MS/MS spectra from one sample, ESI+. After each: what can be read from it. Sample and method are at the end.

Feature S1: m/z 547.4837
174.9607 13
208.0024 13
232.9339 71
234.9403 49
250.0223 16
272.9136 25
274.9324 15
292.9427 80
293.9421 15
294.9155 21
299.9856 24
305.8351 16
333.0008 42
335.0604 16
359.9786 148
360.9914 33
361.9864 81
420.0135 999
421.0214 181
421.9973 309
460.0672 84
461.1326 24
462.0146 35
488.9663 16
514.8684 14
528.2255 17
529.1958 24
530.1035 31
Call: C32H68O4P+; most likely C32H67O4P as [M+H]+. No structure assigned. Much of the strong signal is not assigned to this ion. RT 6.2 min.

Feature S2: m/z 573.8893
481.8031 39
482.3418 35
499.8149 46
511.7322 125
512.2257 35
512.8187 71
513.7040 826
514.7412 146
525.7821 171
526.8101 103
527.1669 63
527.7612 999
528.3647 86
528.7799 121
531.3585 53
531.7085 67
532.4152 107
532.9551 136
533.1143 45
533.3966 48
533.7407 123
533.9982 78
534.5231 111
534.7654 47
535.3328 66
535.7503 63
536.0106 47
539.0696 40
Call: Likely inorganic or metal-containing ion. RT 18.7 min.

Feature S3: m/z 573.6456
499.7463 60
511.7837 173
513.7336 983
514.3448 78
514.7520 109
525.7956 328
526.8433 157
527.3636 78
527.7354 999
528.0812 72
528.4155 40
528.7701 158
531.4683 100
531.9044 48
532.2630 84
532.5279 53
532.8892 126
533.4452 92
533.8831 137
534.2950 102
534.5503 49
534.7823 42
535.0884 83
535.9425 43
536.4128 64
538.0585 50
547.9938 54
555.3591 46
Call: Likely inorganic or metal-containing ion. RT 18.8 min.

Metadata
Source: Fungi
Mass spectrometer: amaZon X
Preparation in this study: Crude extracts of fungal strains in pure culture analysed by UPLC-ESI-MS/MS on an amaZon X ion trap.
This injection: method: UPLC-ESI-MS/MS, amaZon X; material: crude extract of pure fungal culture; setting: root endosphere isolate
Project: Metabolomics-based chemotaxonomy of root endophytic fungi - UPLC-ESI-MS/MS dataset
Tags: Endophytes, Fungi
